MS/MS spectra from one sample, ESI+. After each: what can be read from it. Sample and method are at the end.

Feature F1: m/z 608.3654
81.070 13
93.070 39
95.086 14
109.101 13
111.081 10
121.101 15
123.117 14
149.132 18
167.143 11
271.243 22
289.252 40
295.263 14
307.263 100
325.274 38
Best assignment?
Best ion formula, uncertain: C29H54NO12+. Retention time: 355 s.
Peak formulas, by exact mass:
81.070 = C6H9+
93.070 = C7H9+
95.086 = C7H11+
109.101 = C8H13+
111.081 = C7H11O+
121.101 = C9H13+
123.117 = C9H15+
149.132 = C11H17+
167.143 = C11H19O+
271.243 = C20H31+
289.252 = C20H33O+
295.263 = C19H35O2+
307.263 = C20H35O2+
325.274 = C20H37O3+

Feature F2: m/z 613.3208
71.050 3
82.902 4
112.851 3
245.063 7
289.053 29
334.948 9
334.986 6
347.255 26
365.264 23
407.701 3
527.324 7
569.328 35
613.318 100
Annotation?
C29H50NaO12+; most likely C29H50O12 as [M+Na]+. No structure assigned. Retention time: 355 s.
Peak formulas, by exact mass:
71.050 = C4H7O+
245.063 = C8H14NaO7+
289.053 = C9H14NaO9+
347.255 = C20H36NaO3+
527.324 = C28H47O9+ (loss of CH3NaO3)
569.328 = C28H50NaO10+ (loss of CO2)
613.318 = C29H50NaO12+ (precursor)

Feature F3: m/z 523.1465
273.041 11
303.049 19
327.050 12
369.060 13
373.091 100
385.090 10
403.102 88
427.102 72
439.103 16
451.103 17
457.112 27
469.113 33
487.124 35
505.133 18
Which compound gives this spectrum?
C24H27O13+; most likely C24H26O13 as [M+H]+. No structure assigned. Retention time: 357 s.
Peak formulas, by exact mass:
273.041 = C14H9O6+
303.049 = C15H11O7+
327.050 = C17H11O7+
373.091 = C19H17O8+
385.090 = C20H17O8+
403.102 = C20H19O9+
427.102 = C22H19O9+ (loss of C2H8O4)
439.103 = C23H19O9+ (loss of CH8O4)
451.103 = C24H19O9+ (loss of H8O4)
457.112 = C23H21O10+ (loss of CH6O3)
469.113 = C24H21O10+ (loss of 3 H2O)
487.124 = C24H23O11+ (loss of 2 H2O)
505.133 = C24H25O12+ (loss of H2O)

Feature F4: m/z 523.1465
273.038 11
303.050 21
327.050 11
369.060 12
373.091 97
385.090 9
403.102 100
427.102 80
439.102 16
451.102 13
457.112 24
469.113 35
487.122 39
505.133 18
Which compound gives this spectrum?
C24H27O13+; most likely C24H26O13 as [M+H]+. No structure assigned. Retention time: 357 s.
Peak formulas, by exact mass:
303.050 = C15H11O7+
327.050 = C17H11O7+
373.091 = C19H17O8+
403.102 = C20H19O9+
427.102 = C22H19O9+ (loss of C2H8O4)
439.102 = C23H19O9+ (loss of CH8O4)
451.102 = C24H19O9+ (loss of H8O4)
457.112 = C23H21O10+ (loss of CH6O3)
469.113 = C24H21O10+ (loss of 3 H2O)
487.122 = C24H23O11+ (loss of 2 H2O)
505.133 = C24H25O12+ (loss of H2O)

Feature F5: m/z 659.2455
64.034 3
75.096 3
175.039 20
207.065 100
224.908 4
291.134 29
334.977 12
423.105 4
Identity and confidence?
Formula candidates: C32H39N2O13+, score 0.11. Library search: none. Retention time: 360 s.

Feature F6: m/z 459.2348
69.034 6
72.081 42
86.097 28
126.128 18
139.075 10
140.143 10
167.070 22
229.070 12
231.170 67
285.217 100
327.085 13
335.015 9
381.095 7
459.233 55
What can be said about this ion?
Low-mass fragments fit 140.143 C9H18N+, 126.128 C8H16N+, 86.097 C5H12N+, 72.081 C4H10N+, 69.034 C4H5O+. Possible markers: 86.097 (leucine or isoleucine immonium). No formula scored well. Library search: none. Retention time: 367 s.

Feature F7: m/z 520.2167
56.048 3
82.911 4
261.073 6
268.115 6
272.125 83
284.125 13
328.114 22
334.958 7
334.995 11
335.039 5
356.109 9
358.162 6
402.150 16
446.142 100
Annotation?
Best ion formula, uncertain: C26H34NO10+. This ion alone may not settle the call. Retention time: 371 s.

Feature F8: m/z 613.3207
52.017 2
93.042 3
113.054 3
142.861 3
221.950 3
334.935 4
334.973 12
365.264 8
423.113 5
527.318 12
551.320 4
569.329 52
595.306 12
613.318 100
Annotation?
Best ion formula, uncertain: C29H50NaO12+. This scan alone may not settle the call. Retention time: 375 s.
Peak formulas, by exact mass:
527.318 = C26H48NaO9+ (loss of C3H2O3)
551.320 = C28H48NaO9+ (loss of CH2O3)
569.329 = C28H50NaO10+ (loss of CO2)
613.318 = C29H50NaO12+ (precursor)

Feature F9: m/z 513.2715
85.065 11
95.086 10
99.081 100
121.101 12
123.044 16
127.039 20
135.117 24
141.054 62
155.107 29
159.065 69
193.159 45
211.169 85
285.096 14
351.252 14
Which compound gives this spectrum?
Best ion formula, uncertain: C26H41O10+. This scan alone may not settle the call. Retention time: 378 s.
Peak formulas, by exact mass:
85.065 = C5H9O+
95.086 = C7H11+
99.081 = C6H11O+
121.101 = C9H13+
123.044 = C7H7O2+
127.039 = C6H7O3+
135.117 = C10H15+
141.054 = C7H9O3+
155.107 = C9H15O2+
159.065 = C7H11O4+
193.159 = C13H21O+
211.169 = C13H23O2+
285.096 = C13H17O7+
351.252 = C21H35O4+

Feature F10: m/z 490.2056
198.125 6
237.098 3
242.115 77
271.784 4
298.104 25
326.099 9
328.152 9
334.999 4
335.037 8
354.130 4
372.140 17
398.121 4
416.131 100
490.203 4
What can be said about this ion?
Formula candidates: C23H33NNaO9+, score 0.09. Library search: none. Retention time: 387 s.

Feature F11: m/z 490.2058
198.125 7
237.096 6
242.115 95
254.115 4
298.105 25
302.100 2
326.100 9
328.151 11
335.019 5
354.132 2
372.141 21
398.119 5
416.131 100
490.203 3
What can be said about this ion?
Formula candidates: C18H37NO12P+, score 0.14. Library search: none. Retention time: 387 s.

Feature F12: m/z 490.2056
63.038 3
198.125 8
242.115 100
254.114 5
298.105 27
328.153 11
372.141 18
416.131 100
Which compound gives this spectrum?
Mass differences fit C6H10O5 to 328.153. Formula candidates: C23H33NNaO9+, score 0.28. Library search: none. Retention time: 390 s.

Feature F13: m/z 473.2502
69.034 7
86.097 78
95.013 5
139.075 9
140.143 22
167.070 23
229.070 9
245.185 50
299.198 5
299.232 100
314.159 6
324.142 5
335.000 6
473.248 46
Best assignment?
Low-mass fragments fit 140.143 C9H18N+, 95.013 C5H3O2+, 86.097 C5H12N+, 69.034 C4H5O+. Possible markers: 86.097 (leucine or isoleucine immonium). Formula candidates: C22H37N2O9+, score 0.17. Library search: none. Retention time: 390 s.

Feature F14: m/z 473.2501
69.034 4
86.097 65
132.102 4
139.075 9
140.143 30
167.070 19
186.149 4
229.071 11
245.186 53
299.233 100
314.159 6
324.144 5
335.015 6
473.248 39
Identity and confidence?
Low-mass fragments fit 140.143 C9H18N+, 86.097 C5H12N+. Possible markers: 86.097 (leucine or isoleucine immonium). Formula candidates: C22H37N2O9+, score 0.23; C23H41N2O4S2+, score 0.09. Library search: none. Retention time: 392 s.

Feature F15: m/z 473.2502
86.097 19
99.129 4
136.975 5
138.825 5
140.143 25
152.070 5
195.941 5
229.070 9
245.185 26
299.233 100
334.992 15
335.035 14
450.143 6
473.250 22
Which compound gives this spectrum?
Low-mass fragments fit 140.143 C9H18N+, 86.097 C5H12N+. Possible markers: 86.097 (leucine or isoleucine immonium). No formula scored well. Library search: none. Retention time: 392 s.

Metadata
Source: Iris germanica
Instrument: Orbitrap Fusion
Study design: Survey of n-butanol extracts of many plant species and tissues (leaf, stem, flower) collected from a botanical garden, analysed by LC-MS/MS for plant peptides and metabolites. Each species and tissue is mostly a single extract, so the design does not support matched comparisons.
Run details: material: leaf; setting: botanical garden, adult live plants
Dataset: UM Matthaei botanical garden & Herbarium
Tags: Plant peptides
Accession: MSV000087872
